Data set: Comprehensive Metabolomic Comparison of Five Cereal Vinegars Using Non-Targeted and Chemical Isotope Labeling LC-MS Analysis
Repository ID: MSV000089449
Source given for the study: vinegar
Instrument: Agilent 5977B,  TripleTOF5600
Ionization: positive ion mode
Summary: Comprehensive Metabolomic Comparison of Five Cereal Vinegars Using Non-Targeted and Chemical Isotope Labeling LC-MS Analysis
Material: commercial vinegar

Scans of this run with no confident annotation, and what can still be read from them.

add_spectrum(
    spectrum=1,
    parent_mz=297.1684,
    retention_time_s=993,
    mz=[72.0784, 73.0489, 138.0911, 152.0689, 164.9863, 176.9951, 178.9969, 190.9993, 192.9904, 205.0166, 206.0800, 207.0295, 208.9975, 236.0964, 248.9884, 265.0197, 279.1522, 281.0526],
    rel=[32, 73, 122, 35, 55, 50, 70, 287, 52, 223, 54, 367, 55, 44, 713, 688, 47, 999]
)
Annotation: Reads as siloxane background ion. Estimated probability 0.95.

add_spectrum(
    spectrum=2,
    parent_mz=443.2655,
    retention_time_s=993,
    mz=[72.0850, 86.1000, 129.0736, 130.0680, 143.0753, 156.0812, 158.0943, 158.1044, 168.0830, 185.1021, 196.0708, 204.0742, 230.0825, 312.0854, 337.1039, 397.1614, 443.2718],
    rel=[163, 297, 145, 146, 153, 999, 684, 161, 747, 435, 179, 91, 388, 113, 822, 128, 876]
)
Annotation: Ion formula probably C24H35N4O4+. This scan alone may not settle the call.

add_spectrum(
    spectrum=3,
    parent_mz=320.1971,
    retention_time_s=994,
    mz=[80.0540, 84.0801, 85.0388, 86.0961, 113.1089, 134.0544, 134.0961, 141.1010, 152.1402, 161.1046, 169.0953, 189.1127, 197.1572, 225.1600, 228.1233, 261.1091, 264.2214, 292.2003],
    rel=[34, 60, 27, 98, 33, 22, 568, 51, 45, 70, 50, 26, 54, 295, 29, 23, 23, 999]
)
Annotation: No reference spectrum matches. Formula: undetermined. By mass alone: 134.0961 C9H12N+, 86.0961 C5H12N+, 84.0801 C5H10N+.

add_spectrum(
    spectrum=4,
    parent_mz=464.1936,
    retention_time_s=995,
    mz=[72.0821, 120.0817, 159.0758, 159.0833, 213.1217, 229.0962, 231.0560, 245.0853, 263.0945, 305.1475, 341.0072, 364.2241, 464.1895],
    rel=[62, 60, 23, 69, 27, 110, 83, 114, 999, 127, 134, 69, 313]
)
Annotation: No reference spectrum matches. Formula: undetermined. By mass alone: 120.0817 C8H10N+, 72.0821 C4H10N+.

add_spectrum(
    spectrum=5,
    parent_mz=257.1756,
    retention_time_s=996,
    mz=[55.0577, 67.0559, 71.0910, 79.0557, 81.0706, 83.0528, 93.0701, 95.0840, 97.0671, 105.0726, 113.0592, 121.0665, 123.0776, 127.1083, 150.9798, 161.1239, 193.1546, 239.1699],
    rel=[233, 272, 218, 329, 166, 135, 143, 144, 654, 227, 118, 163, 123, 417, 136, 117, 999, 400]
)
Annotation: Ion formula probably C14H25O4+. This scan alone may not settle the call. Much of the strong signal is not assigned to this ion.

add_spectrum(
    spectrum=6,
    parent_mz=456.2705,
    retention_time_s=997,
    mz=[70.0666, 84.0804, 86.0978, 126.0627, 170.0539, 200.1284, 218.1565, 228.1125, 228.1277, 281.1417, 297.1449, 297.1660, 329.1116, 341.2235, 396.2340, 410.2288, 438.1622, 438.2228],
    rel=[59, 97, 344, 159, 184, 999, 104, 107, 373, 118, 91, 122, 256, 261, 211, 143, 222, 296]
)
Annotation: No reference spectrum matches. Formula: undetermined. Losses from the precursor: C2H6O to 410.2288. By mass alone: 84.0804 C5H10N+.

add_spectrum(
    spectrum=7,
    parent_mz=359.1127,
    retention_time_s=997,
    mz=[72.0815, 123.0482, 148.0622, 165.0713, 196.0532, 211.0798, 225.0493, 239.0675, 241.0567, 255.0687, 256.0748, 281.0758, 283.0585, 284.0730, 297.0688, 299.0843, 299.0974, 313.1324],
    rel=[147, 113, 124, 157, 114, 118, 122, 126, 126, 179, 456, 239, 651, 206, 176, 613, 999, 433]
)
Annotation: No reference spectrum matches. Formula: undetermined. By mass alone: 72.0815 C4H10N+.

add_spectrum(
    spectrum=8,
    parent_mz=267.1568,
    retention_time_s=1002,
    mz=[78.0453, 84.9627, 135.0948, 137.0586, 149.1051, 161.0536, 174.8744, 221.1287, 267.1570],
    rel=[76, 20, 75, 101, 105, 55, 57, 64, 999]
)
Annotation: The ion is C13H24NaO4+. This ion alone may not settle the call.

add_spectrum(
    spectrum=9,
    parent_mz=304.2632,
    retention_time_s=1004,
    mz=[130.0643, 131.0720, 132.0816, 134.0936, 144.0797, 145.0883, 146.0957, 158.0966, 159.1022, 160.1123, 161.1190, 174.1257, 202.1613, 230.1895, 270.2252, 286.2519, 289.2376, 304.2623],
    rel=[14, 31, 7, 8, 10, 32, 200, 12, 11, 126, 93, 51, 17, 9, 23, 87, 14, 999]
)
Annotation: Likely formula C20H33NO ([M+H]+, ion C20H34NO+). Estimated probability 0.88.
Peaks:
304.2623 C20H34NO+ precursor
286.2519 C20H32N+ loss of H2O
230.1895 C16H24N+ loss of C4H10O
160.1123 C11H14N+ loss of C9H20O
158.0966 C11H12N+ loss of C9H22O
146.0957 C10H12N+ loss of C10H22O
145.0883 C10H11N+•
130.0643 C9H8N+ loss of C11H26O

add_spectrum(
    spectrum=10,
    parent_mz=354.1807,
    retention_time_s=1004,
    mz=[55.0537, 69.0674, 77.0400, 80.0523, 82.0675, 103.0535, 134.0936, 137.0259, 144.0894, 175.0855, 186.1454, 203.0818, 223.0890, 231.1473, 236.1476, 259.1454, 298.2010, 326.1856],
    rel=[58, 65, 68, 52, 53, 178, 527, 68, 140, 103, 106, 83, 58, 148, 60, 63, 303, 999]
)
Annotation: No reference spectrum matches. Formula: undetermined. Losses from the precursor: CO to 326.1856. By mass alone: 55.0537 C4H7+.

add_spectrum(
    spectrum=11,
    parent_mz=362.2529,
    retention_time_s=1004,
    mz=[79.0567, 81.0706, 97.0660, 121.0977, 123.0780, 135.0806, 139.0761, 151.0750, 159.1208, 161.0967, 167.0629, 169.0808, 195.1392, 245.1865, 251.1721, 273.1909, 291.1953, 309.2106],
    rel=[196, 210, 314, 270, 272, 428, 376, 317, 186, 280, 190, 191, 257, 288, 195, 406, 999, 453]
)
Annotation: Ion formula probably C18H36NO6+.

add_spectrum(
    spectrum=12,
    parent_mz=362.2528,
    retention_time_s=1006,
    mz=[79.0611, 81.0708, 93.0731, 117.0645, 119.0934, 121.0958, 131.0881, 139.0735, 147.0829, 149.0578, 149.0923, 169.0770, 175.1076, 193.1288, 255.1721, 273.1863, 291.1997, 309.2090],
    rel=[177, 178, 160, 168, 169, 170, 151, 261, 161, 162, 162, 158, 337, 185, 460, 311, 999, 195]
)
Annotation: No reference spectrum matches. Formula: undetermined. By mass alone: 149.0923 C5H13N2O3+, 81.0708 C6H9+.

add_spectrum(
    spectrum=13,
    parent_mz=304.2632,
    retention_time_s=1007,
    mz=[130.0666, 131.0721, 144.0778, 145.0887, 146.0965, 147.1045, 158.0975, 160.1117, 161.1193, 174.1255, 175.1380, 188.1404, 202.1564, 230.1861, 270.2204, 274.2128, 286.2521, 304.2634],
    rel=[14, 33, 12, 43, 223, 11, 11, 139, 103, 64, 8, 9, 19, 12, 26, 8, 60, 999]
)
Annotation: Likely formula C20H33NO ([M+H]+, ion C20H34NO+). Estimated probability 0.88.
Peaks:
304.2634 C20H34NO+ precursor
286.2521 C20H32N+ loss of H2O
270.2204 C19H28N+ loss of CH6O
161.1193 C11H15N+•
160.1117 C11H14N+ loss of C9H20O
158.0975 C11H12N+ loss of C9H22O
146.0965 C10H12N+ loss of C10H22O
145.0887 C10H11N+•

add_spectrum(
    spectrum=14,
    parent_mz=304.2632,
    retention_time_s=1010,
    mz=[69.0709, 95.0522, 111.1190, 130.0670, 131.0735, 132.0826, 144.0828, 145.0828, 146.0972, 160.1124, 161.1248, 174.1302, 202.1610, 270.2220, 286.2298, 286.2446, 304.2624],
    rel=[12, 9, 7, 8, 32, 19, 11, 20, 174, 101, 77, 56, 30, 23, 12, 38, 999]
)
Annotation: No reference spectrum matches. Formula: undetermined. By mass alone: 160.1124 C11H14N+, 146.0972 C10H12N+, 69.0709 C5H9+.

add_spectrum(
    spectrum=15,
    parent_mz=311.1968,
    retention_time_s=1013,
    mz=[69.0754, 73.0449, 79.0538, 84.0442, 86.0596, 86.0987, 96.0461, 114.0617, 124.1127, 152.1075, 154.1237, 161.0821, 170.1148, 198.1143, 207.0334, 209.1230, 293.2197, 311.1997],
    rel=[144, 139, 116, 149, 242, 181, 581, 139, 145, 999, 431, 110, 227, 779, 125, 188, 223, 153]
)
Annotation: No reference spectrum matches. Formula: undetermined. By mass alone: 154.1237 C9H16NO+, 124.1127 C8H14N+, 86.0596 C4H8NO+, 84.0442 C4H6NO+, 79.0538 C6H7+.
